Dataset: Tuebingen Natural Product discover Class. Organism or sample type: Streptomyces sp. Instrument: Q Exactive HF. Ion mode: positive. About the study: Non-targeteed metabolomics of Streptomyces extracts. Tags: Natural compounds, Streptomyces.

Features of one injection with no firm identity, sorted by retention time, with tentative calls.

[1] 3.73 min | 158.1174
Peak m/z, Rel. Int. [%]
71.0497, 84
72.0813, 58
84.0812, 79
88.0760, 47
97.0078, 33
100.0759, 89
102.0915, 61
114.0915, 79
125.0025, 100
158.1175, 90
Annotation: Ion formula C8H16NO2+; adduct and structure open. Possibly formed in the source.
Annotated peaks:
  158.1175: precursor
  114.0915: C6H12NO+
  102.0915: C5H12NO+
  100.0759: C5H10NO+
  88.0760: C4H10NO+
  84.0812: C5H10N+
  72.0813: C4H10N+
  71.0497: C4H7O+

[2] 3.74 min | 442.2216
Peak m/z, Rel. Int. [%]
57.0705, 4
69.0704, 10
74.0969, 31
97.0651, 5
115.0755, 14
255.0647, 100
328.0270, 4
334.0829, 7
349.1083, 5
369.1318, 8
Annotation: Best ion formula, uncertain: C25H32NO6+.
Annotated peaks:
  255.0647: C15H11O4+
  115.0755: C6H11O2+
  97.0651: C6H9O+
  69.0704: C5H9+

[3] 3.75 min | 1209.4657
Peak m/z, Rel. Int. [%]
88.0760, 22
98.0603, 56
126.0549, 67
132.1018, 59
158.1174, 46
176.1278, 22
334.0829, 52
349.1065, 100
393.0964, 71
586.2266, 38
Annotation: Small ions: 158.1174 C8H16NO2+, 132.1018 C6H14NO2+, 126.0549 C6H8NO2+, 98.0603 C5H8NO+, 88.0760 C4H10NO+.

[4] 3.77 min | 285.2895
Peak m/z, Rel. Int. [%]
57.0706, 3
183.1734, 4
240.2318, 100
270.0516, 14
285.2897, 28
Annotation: Likely N-[3-(Dimethylamino)propyl]dodecanamide, CCCCCCCCCCCC(=O)NCCCN(C)C or a close isomer (C17H36N2O, [M+H]+).
Annotated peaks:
  285.2897: precursor
  240.2318: C15H30NO+
Candidates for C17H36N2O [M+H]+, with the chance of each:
  N-[3-(Dimethylamino)propyl]dodecanamide, CCCCCCCCCCCC(=O)NCCCN(C)C: 0.86
  not listed: 0.14

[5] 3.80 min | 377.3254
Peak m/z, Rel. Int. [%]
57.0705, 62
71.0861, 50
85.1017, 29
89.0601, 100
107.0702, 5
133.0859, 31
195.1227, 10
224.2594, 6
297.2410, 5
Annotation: Tentatively 2-[2-[2-(2-tridecoxyethoxy)ethoxy]ethoxy]ethanol, CCCCCCCCCCCCCOCCOCCOCCOCCO or a related isomer (C21H44O5, [M+H]+). Class: Organooxygen compounds.
Annotated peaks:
  195.1227: C8H19O5+
  107.0702: C4H11O3+
  85.1017: C6H13+
  71.0861: C5H11+
  57.0705: C4H9+
Candidates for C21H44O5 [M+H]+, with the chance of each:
  2-[2-[2-(2-tridecoxyethoxy)ethoxy]ethoxy]ethanol, CCCCCCCCCCCCCOCCOCCOCCOCCO: 0.58
  not listed: 0.42

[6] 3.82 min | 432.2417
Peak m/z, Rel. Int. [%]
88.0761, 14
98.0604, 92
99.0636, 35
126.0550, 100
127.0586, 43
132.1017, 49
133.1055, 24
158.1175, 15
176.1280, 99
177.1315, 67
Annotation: Tentative formulas, best first: C21H38NO6S+ (64% of fragment height). Small ions: 158.1175 C8H16NO2+, 132.1017 C6H14NO2+, 126.0550 C6H8NO2+, 98.0604 C5H8NO+, 88.0761 C4H10NO+.

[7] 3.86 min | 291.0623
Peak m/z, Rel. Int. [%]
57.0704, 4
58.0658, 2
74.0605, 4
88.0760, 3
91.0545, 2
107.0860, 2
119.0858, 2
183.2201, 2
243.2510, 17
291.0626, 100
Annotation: Best ion formula, uncertain: C16H12NaO4+.

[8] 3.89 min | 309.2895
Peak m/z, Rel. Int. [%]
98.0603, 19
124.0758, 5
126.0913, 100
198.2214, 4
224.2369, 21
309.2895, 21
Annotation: Best ion formula, uncertain: C19H37N2O+.
Annotated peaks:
  309.2895: precursor
  224.2369: C15H30N+
  126.0913: C7H12NO+
  124.0758: C7H10NO+
  98.0603: C5H8NO+

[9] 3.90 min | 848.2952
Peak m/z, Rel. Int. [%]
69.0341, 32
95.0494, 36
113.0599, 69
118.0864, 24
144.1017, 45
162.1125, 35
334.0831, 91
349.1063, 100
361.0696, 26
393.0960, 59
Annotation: Small ions: 162.1125 C7H16NO3+, 144.1017 C7H14NO2+, 118.0864 C5H12NO2+, 113.0599 C6H9O2+, 95.0494 C6H7O+.

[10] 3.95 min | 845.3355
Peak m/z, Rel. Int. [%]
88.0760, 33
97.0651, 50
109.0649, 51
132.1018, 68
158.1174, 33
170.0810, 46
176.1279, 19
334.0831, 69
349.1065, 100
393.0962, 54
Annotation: Small ions: 170.0810 C8H12NO3+, 158.1174 C8H16NO2+, 132.1018 C6H14NO2+, 109.0649 C7H9O+, 97.0651 C6H9O+, 88.0760 C4H10NO+.

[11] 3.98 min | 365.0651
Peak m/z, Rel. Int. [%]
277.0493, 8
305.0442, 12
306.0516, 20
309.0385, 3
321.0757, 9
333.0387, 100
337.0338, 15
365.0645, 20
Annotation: Ion formula C20H13O7+; adduct and structure open.

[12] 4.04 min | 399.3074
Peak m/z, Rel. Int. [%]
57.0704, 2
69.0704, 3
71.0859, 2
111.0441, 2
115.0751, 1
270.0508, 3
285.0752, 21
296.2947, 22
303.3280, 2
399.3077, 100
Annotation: Ion formula C21H44NaO5+; adduct and structure open. Another ion of the same compound would help confirm this.

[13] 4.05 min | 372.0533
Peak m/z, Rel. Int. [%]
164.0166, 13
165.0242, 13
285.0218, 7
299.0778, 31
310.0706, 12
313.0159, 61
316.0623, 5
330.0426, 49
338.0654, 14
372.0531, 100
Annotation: Ion C18H14NO6S+, likely [M+H]+ of C18H13NO6S; structure open.
Annotated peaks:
  372.0531: precursor
  338.0654: C18H12NO6+
  330.0426: C16H12NO5S+
  313.0159: C16H9O5S+
  310.0706: C17H12NO5+
  285.0218: C15H9O4S+
  165.0242: C8H7NOS+•
  164.0166: C8H6NOS+

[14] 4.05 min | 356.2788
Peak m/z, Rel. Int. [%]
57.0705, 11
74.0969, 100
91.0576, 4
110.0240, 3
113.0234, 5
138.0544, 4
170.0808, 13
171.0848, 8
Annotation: Best ion formula, uncertain: C20H38NO4+.
Annotated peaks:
  170.0808: C8H12NO3+
  113.0234: C5H5O3+
  74.0969: C4H12N+
  57.0705: C4H9+

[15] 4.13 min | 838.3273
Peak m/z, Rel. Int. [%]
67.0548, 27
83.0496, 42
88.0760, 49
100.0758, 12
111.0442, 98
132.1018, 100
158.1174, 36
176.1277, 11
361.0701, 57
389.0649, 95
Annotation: Best ion formula, uncertain: C43H52NO16+.
Annotated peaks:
  389.0649: C22H13O7+
  361.0701: C21H13O6+
  176.1277: C8H18NO3+
  158.1174: C8H16NO2+
  111.0442: C6H7O2+
  83.0496: C5H7O+
  67.0548: C5H7+

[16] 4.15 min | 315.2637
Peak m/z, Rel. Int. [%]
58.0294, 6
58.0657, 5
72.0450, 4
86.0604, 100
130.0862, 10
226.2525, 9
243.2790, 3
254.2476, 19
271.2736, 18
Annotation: Tentative formulas, best first: C17H35N2O3+ (54% of fragment height). The first would be C17H34N2O3 as [M+H]+. If C17H35N2O3+: fragment formulas: 254.2476 C16H32NO+, 226.2525 C15H32N+, 130.0862 C6H12NO2+, 86.0604 C4H8NO+, 72.0450 C3H6NO+, 58.0657 C3H8N+, 58.0294 C2H4NO+. Mass differences fit CO2 to 271.2736.

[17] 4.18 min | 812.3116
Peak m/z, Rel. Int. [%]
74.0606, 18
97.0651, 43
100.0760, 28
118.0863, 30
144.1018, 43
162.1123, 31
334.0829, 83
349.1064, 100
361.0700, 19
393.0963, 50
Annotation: Ion formula C41H50NO16+; adduct and structure open.
Annotated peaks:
  393.0963: C22H17O7+
  361.0700: C21H13O6+
  162.1123: C7H16NO3+
  144.1018: C7H14NO2+
  118.0863: C5H12NO2+
  100.0760: C5H10NO+
  97.0651: C6H9O+
  74.0606: C3H8NO+

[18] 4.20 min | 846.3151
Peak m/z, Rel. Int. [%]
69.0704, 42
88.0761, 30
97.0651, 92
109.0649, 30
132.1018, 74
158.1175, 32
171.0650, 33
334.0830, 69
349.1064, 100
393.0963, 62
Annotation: Small ions: 158.1175 C8H16NO2+, 132.1018 C6H14NO2+, 109.0649 C7H9O+, 97.0651 C6H9O+, 88.0761 C4H10NO+, 69.0704 C5H9+.

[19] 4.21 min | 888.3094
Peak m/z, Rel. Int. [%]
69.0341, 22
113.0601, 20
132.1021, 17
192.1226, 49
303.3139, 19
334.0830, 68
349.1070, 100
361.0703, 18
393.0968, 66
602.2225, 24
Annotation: Small ions: 132.1021 C6H14NO2+, 113.0601 C6H9O2+.

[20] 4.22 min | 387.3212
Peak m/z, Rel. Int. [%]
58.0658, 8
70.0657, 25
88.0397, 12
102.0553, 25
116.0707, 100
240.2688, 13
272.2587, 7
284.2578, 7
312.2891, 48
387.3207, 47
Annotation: Best ion formula, uncertain: C21H43N2O4+. Another ion of the same compound would help confirm this.
Annotated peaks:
  387.3207: precursor
  312.2891: C19H38NO2+
  284.2578: C17H34NO2+
  272.2587: C16H34NO2+
  240.2688: C16H34N+
  116.0707: C5H10NO2+
  102.0553: C4H8NO2+
  88.0397: C3H6NO2+
  70.0657: C4H8N+
  58.0658: C3H8N+

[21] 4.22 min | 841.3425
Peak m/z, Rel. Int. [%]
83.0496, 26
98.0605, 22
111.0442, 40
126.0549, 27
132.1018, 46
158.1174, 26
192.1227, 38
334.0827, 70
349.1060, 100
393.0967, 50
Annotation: Small ions: 158.1174 C8H16NO2+, 132.1018 C6H14NO2+, 126.0549 C6H8NO2+, 111.0442 C6H7O2+, 98.0605 C5H8NO+, 83.0496 C5H7O+.

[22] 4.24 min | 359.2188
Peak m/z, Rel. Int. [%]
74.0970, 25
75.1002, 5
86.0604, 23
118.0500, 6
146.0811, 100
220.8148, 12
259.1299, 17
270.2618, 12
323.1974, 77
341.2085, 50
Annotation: Best ion formula, uncertain: C17H31N2O6+.
Annotated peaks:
  323.1974: C17H27N2O4+
  259.1299: C11H19N2O5+
  146.0811: C6H12NO3+
  118.0500: C4H8NO3+
  86.0604: C4H8NO+
  74.0970: C4H12N+
Candidates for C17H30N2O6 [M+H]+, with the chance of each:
  COC(=O)C1CC(O)CN1C(=O)C(NC(=O)OC(C)(C)C)C(C)(C)C: 0.18
  not listed: 0.82

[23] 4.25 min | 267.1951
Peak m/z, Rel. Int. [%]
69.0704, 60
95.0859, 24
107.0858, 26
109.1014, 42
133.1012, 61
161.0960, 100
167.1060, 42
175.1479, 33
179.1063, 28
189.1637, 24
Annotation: Ion C16H27O3+, likely [M+H]+ of C16H26O3; structure open.
Annotated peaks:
  189.1637: C14H21+
  179.1063: C11H15O2+
  175.1479: C13H19+
  167.1060: C10H15O2+
  133.1012: C10H13+
  109.1014: C8H13+
  107.0858: C8H11+
  95.0859: C7H11+
  69.0704: C5H9+

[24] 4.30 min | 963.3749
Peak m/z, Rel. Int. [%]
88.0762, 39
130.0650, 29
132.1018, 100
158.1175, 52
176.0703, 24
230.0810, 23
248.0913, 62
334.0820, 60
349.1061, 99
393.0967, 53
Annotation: Small ions: 158.1175 C8H16NO2+, 132.1018 C6H14NO2+, 130.0650 C9H8N+, 88.0762 C4H10NO+. Commonly read as 130.0650 (indole methylene), though other structures fit.

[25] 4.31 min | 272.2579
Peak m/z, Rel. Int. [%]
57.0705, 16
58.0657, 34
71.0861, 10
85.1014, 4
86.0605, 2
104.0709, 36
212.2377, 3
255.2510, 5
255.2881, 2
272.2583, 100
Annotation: Likely 2-(Dodecyldimethylammonio)acetate, CCCCCCCCCCCC[N+](C)(C)CC(=O)[O-] or a close isomer (C16H33NO2, [M+H]+).
Annotated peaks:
  272.2583: precursor
  212.2377: C14H30N+
  104.0709: C4H10NO2+
  86.0605: C4H8NO+
  85.1014: C6H13+
  71.0861: C5H11+
  58.0657: C3H8N+
  57.0705: C4H9+
Candidates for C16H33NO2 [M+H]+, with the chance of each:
  2-(Dodecyldimethylammonio)acetate, CCCCCCCCCCCC[N+](C)(C)CC(=O)[O-]: 0.82
  not listed: 0.18

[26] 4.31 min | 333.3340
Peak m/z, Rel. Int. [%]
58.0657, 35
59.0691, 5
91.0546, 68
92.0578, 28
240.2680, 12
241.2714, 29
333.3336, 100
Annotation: Likely Benzyl-dimethyl-tetradecylammonium, CCCCCCCCCCCCCC[N+](C)(C)Cc1ccccc1 or a close isomer (C23H42N, [M]+). Class: Benzene and substituted derivatives. The selected precursor is its M+1 isotope peak.

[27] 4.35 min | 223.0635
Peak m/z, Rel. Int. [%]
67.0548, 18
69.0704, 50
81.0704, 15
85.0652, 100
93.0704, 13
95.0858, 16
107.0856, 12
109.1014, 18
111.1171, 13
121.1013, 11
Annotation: Small ions: 107.0856 C8H11+, 95.0858 C7H11+, 93.0704 C7H9+, 85.0652 C5H9O+, 81.0704 C6H9+.

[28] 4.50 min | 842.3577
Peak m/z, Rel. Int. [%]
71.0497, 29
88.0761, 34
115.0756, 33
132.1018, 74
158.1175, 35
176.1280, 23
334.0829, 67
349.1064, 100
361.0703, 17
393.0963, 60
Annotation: Small ions: 158.1175 C8H16NO2+, 132.1018 C6H14NO2+, 115.0756 C6H11O2+, 88.0761 C4H10NO+, 71.0497 C4H7O+.

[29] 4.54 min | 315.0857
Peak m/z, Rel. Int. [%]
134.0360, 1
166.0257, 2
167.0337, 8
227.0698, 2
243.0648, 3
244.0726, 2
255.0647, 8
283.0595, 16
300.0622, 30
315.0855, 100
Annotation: Ion formula C17H15O6+; adduct and structure open.
Annotated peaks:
  315.0855: precursor
  283.0595: C16H11O5+
  255.0647: C15H11O4+
  243.0648: C14H11O4+
  227.0698: C14H11O3+
  167.0337: C8H7O4+

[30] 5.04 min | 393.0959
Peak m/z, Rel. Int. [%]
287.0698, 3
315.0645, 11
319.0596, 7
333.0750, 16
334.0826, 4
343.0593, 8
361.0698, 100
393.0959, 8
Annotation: Ion C22H17O7+, likely [M+H]+ of C22H16O7; structure open.

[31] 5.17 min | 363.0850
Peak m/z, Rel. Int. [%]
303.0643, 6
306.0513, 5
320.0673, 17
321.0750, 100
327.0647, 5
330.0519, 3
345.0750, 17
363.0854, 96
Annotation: Tentative formulas, best first: C16H16ClN4O4+ (100% of fragment height). Mass differences fit H2O to 345.0750, C2H2O to 321.0750.

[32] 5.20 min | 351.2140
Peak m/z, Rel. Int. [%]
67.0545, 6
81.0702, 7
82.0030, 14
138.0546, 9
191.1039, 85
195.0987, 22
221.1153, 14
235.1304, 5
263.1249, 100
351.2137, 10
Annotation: Best ion formula, uncertain: C18H32NaO5+. This spectrum alone may not be enough to confirm it.
Annotated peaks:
  351.2137: precursor
  263.1249: C13H20NaO4+
  235.1304: C12H20NaO3+
  221.1153: C11H18NaO3+
  195.0987: C9H16NaO3+
  191.1039: C10H16NaO2+
  81.0702: C6H9+
  67.0545: C5H7+

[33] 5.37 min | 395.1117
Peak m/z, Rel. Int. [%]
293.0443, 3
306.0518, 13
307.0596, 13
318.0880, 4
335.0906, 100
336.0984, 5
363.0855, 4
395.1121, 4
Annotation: Ion C22H19O7+, likely [M+H]+ of C22H18O7; structure open.

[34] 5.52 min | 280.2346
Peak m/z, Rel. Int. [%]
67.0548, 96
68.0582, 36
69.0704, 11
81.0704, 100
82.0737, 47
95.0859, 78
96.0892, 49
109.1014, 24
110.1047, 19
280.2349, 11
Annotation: Ion formula C18H31O2+; adduct and structure open. Class: Fatty Acyls. The selected precursor is its M+1 isotope peak.
